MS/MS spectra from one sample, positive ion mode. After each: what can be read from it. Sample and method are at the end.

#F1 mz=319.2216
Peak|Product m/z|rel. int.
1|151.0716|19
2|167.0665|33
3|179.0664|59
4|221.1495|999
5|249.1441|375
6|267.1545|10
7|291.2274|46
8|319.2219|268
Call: C18H32NaO3+; most likely C18H32O3 as [M+Na]+. No structure assigned. This scan alone may not settle the call. Elutes at 12.5 min.
Peaks:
- 179.0664 C8H12NaO3+ (C10H20 lost)
- 221.1495 C12H22NaO2+ (C6H10O lost)
- 249.1441 C13H22NaO3+ (C5H10 lost)
- 291.2274 C17H32NaO2+ (CO lost)
- 319.2219 C18H32NaO3+ precursor

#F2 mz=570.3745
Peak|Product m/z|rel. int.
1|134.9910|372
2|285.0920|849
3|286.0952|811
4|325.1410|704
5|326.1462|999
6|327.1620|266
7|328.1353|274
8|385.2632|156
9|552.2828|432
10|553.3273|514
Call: Tentative composition C34H52NO6+. Another ion of the same compound would help confirm this. Much of the strong signal is not assigned to this ion. Elutes at 12.7 min.

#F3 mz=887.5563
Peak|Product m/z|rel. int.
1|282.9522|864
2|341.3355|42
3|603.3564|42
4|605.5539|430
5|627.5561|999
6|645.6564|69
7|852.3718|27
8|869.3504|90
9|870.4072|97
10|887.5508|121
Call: Tentative composition C47H84O13P+. This scan alone may not settle the call. Elutes at 11.8 min.

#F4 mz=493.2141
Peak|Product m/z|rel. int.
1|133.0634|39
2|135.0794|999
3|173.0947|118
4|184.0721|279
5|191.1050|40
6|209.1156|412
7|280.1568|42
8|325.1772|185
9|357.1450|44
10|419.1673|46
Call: Fragments with one fitting formula: 135.0794 C9H11O+. Tentative formulas, best first: C24H33N2O9+, score 0.48. Elutes at 12.5 min.

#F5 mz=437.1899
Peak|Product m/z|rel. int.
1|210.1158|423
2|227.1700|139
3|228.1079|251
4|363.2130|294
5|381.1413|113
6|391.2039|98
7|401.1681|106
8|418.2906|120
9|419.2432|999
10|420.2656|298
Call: Tentative composition C24H30NaO6+. This scan alone may not settle the call. Much of the strong signal is not assigned to this ion. Elutes at 11.6 min.

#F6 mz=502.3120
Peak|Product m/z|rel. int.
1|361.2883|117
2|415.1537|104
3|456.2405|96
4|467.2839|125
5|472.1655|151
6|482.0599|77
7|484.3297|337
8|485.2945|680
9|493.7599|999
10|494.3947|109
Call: Tentative composition C29H44NO6+. This scan alone may not settle the call. Much of the strong signal is not assigned to this ion. Elutes at 12.1 min.

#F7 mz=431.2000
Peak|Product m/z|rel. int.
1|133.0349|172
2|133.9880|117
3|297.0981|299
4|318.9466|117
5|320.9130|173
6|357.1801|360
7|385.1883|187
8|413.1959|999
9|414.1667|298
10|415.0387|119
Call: Tentative composition C22H32NaO7+. Elutes at 11.5 min.

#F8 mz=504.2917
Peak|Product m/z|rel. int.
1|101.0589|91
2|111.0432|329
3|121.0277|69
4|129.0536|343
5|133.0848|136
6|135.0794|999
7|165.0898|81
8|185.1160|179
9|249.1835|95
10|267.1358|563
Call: Tentative formulas, best first: C28H42NO7+, score 0.86. If C28H42NO7+: peaks explained: 267.1358 C18H19O2+, 249.1835 C16H25O2+, 185.1160 C10H17O3+, 165.0898 C10H13O2+, 135.0794 C9H11O+, 129.0536 C6H9O3+, 121.0277 C7H5O2+, 111.0432 C6H7O2+, 101.0589 C5H9O2+. Elutes at 12.0 min.

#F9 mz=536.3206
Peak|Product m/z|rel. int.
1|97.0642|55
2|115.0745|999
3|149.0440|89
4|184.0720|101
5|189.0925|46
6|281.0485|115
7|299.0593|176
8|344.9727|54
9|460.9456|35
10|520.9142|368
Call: Fragments with one fitting formula: 115.0745 C6H11O2+, 97.0642 C6H9O+. Elutes at 11.8 min.

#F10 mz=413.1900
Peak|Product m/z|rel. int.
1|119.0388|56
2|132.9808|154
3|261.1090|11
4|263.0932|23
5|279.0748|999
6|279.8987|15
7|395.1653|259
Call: Tentative composition C22H30NaO6+. This scan alone may not settle the call. Much of the strong signal is not assigned to this ion. Elutes at 12.6 min.

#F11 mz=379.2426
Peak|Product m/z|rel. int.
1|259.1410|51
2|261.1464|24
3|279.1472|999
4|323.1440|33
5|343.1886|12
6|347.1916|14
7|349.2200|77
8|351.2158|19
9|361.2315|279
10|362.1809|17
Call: Neutral losses: H2O to 361.2315. Elutes at 12.0 min.

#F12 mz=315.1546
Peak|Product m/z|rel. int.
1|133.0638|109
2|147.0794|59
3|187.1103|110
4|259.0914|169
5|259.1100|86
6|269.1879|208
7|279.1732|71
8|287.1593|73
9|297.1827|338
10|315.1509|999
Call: Neutral losses: CO to 287.1593, C4H8 to 259.0914. Elutes at 12.4 min.

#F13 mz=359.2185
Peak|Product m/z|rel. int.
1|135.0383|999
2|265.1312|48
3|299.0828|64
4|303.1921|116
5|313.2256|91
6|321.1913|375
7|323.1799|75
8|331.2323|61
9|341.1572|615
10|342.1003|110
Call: Tentative composition C22H31O4+. Much of the strong signal is not assigned to this ion. Elutes at 11.9 min.

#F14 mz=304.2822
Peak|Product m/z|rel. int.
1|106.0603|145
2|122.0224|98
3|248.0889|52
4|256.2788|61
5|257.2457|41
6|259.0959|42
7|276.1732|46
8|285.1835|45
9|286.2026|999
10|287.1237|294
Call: Ion formula C17H38NO3+; adduct and structure open. This scan alone may not settle the call. Much of the strong signal is not assigned to this ion. Elutes at 11.7 min.

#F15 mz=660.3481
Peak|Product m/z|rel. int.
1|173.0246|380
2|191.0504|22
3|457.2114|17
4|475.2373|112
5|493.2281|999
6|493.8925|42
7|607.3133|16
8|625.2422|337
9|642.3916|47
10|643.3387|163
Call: Ion formula C39H50NO8+; adduct and structure open. This scan alone may not settle the call. Much of the strong signal is not assigned to this ion. Elutes at 11.7 min.

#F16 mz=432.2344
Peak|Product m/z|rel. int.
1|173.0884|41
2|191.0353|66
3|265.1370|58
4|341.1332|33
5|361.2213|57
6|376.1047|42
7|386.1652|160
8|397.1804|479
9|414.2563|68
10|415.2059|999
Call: Tentative composition C24H34NO6+. This scan alone may not settle the call. Elutes at 12.6 min.

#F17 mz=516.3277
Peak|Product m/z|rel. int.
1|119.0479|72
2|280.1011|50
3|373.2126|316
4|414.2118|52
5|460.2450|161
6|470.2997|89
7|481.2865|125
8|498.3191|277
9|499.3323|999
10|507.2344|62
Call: Tentative composition C30H46NO6+. Elutes at 11.8 min.

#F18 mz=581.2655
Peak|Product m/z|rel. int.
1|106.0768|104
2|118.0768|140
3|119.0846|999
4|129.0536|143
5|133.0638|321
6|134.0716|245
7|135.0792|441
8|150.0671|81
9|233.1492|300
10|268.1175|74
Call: Fragments with one fitting formula: 135.0792 C9H11O+, 129.0536 C6H9O3+, 119.0846 C9H11+. Elutes at 11.8 min.

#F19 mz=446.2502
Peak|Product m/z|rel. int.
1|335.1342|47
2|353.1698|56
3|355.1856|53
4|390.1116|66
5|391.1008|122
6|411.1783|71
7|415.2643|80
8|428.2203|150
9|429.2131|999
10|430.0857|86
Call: Tentative composition C25H36NO6+. This scan alone may not settle the call. Elutes at 11.8 min.

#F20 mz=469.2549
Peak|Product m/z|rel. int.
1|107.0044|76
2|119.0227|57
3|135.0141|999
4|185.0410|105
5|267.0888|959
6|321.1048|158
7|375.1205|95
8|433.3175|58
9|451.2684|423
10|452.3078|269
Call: Tentative composition C28H37O6+. This scan alone may not settle the call. Much of the strong signal is not assigned to this ion. Elutes at 12.1 min.

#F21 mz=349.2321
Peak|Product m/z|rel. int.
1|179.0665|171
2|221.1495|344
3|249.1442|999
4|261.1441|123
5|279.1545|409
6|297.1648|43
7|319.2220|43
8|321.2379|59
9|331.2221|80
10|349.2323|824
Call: Tentative formulas, best first: C19H34NaO4+, score 0.40. Elutes at 12.3 min.

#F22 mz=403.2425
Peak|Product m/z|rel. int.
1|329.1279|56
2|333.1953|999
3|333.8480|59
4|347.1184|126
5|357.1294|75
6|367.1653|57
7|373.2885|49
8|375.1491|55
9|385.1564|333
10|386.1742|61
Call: Tentative composition C22H36NaO5+. Another ion of the same compound would help confirm this. Much of the strong signal is not assigned to this ion. Elutes at 12.2 min.

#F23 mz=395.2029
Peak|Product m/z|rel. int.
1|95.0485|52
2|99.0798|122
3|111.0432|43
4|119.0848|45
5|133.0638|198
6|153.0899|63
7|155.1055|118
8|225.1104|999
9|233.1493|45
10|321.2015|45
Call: Tentative formulas, best first: C21H31O7+, score 0.78. If C21H31O7+: main product ions: 225.1104 C12H17O4+, 155.1055 C9H15O2+, 153.0899 C9H13O2+, 133.0638 C9H9O+, 119.0848 C9H11+, 111.0432 C6H7O2+, 99.0798 C6H11O+, 95.0485 C6H7O+. Elutes at 12.1 min.

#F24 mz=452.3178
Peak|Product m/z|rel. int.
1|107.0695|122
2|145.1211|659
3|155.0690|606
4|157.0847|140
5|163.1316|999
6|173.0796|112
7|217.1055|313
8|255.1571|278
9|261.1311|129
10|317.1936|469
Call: [M+NH4]+ of C22H42O8, probably Bis[2-(2-butoxyethoxy)ethyl] hexandioate, CCCCOCCOCCOC(=O)CCCCC(=O)OCCOCCOCCCC. Elutes at 12.3 min.
Peaks:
- 107.0695 C4H11O3+
- 145.1211 C8H17O2+ (*CCOCCOCCCC)
- 155.0690 C8H11O3+
- 157.0847 C8H13O3+
- 163.1316 C8H19O3+ (*OCCOCCOCCCC)
- 173.0796 C8H13O4+
- 217.1055 C10H17O5+
Structure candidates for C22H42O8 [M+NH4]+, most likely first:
- 0.72 Bis[2-(2-butoxyethoxy)ethyl] hexandioate, CCCCOCCOCCOC(=O)CCCCC(=O)OCCOCCOCCCC
- 0.07 bis[2-[2-(2-methylpropoxy)ethoxy]ethyl] hexanedioate, CC(C)COCCOCCOC(=O)CCCCC(=O)OCCOCCOCC(C)C
- 0.03 bis[2-(2-butoxyethoxy)ethyl] 3-methylpentanedioate, CCCCOCCOCCOC(=O)CC(C)CC(=O)OCCOCCOCCCC
- 0.18 none of these

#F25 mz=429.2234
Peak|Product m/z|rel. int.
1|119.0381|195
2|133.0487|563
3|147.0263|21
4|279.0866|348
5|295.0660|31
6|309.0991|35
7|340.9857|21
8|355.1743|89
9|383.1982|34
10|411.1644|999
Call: Tentative composition C25H33O6+. This scan alone may not settle the call. Much of the strong signal is not assigned to this ion. Elutes at 11.5 min.

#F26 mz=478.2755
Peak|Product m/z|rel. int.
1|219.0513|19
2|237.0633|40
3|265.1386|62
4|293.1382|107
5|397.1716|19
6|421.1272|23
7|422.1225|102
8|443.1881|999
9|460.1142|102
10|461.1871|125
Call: Ion formula C26H40NO7+; adduct and structure open. This scan alone may not settle the call. Much of the strong signal is not assigned to this ion. Elutes at 11.6 min.

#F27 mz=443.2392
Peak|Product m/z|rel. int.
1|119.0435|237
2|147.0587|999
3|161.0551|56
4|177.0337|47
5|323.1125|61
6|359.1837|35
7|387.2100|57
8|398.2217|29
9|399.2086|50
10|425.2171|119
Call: Tentative composition C26H35O6+. This scan alone may not settle the call. Much of the strong signal is not assigned to this ion. Elutes at 12.3 min.

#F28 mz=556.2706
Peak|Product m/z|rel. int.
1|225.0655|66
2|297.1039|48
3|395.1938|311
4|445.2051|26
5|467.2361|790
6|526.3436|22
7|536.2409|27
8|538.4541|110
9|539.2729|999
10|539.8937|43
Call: Tentative composition C27H42NO11+. This scan alone may not settle the call. Elutes at 11.6 min.

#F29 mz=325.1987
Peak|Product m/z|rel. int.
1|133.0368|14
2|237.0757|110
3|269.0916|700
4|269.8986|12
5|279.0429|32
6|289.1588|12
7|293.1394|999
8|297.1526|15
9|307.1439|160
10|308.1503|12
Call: Tentative composition C18H29O5+. This scan alone may not settle the call. Much of the strong signal is not assigned to this ion. Elutes at 11.9 min.

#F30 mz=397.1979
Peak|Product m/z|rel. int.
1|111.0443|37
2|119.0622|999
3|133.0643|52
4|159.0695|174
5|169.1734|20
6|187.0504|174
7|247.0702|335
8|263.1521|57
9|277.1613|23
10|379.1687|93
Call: Tentative composition C24H29O5+. This scan alone may not settle the call. Much of the strong signal is not assigned to this ion. Elutes at 12.6 min.

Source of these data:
Organism or sample type: Homo sapiens
Mass spectrometer: LTQ Orbitrap Velos
Preparation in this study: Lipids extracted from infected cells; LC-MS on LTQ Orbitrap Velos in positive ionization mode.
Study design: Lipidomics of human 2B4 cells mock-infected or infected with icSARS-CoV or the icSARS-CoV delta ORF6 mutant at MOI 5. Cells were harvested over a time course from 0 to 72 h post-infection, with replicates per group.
Material: cells
Time: 0 h post-infection
Treatment: icSARS-CoV delta ORF6 mutant infection
Dose: MOI 5
Strain: 2B4
Method: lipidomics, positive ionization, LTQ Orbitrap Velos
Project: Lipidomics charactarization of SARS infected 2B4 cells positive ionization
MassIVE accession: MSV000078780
